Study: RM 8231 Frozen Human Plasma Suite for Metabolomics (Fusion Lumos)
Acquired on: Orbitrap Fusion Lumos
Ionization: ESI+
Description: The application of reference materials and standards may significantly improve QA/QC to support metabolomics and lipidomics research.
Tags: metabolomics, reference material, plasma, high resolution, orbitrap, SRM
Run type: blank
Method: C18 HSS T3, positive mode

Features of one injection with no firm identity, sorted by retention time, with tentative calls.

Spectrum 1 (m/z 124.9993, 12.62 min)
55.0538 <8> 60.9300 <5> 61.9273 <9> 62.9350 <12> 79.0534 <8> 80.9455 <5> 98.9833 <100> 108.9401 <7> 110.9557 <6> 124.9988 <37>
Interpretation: Formula: undetermined. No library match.

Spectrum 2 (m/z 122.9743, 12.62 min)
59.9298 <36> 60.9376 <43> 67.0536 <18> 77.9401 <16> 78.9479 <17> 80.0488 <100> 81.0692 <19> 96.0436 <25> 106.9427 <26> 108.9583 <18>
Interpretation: Formula: undetermined. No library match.

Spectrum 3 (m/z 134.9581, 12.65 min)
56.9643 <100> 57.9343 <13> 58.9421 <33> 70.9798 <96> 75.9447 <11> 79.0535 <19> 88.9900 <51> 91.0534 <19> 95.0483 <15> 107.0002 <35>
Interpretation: Formula: undetermined. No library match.

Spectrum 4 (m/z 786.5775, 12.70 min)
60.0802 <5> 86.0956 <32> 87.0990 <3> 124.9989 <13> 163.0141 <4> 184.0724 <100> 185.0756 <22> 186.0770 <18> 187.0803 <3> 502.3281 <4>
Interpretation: Low-mass fragments fit 86.0956 C5H12N+, 60.0802 C3H10N+. Formula: undetermined. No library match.

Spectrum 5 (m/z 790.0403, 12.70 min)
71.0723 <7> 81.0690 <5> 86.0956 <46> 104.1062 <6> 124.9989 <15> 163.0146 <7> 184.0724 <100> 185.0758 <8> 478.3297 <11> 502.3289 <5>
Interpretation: Low-mass fragments fit 104.1062 C5H14NO+, 86.0956 C5H12N+. Formula: undetermined. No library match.

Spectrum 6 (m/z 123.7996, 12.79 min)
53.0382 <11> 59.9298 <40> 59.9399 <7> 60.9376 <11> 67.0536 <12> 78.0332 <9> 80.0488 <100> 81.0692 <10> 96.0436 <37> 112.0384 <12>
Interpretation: Formula: undetermined. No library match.

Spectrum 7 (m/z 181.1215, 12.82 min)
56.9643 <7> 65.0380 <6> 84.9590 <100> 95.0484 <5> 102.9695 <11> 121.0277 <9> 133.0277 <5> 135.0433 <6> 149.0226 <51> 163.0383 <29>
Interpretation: Best ion formula, uncertain: C11H17O2+. The call may need more than this one scan. Some main peaks are unassigned, so the spectrum may be mixed.

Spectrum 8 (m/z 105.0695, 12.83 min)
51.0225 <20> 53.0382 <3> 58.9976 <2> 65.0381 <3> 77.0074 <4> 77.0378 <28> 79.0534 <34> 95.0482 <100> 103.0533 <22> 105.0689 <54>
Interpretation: The ion is C8H9+.

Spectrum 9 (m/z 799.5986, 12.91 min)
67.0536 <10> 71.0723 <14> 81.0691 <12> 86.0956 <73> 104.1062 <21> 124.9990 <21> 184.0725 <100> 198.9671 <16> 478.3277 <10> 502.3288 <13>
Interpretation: Low-mass fragments fit 104.1062 C5H14NO+, 86.0956 C5H12N+, 81.0691 C6H9+, 67.0536 C5H7+. Often a marker: 104.1062 (choline); isomers are possible. Formula: undetermined. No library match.

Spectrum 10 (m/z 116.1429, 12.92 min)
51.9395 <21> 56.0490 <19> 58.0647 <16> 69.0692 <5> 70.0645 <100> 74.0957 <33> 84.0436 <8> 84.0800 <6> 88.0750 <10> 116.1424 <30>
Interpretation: Best ion formula, uncertain: C7H18N+. Some main peaks are unassigned, so the spectrum may be mixed.

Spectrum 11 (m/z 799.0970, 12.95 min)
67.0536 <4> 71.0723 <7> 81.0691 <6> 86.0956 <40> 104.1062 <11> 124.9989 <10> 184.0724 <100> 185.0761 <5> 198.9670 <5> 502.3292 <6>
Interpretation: Low-mass fragments fit 104.1062 C5H14NO+, 86.0956 C5H12N+, 81.0691 C6H9+. Formula: undetermined. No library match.

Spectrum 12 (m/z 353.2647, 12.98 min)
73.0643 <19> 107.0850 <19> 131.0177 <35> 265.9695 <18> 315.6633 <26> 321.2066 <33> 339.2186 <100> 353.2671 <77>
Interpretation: Low-mass fragments fit 107.0850 C8H11+, 73.0643 C4H9O+. Formula: undetermined. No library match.

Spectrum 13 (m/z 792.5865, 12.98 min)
71.0725 <4> 86.0956 <40> [C5H12N+] 124.9989 <10> [C2H6O4P+] 163.0144 <5> [C5H8O4P+] 184.0725 <100> [C5H15NO4P+] 185.0758 <21> 186.0774 <6> 478.3236 <6> [C24H49NO6P+] 502.3276 <6> 670.6107 <5> [C44H80NO3+]
Interpretation: Probably PC O-38:6, C46H82NO7P, as [M+H]+. (p = 0.87)

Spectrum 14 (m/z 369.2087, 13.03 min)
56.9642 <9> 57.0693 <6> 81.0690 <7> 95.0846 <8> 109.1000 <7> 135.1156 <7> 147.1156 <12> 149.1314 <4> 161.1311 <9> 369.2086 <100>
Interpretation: Low-mass fragments fit 161.1311 C12H17+, 149.1314 C11H17+, 147.1156 C11H15+, 135.1156 C10H15+, 109.1000 C8H13+, 95.0846 C7H11+, 81.0690 C6H9+, 57.0693 C4H9+. Formula: undetermined. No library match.

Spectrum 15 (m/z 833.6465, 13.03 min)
60.0803 <3> 71.0723 <4> 86.0956 <33> [C5H12N+] 87.0990 <5> 95.0848 <3> 124.9988 <12> 146.9808 <21> [C2H5NaO4P+] 184.0724 <100> 185.0757 <14> 650.5854 <6>
Interpretation: Best ion formula, uncertain: C47H91N2NaO6P+. (p = 0.67)
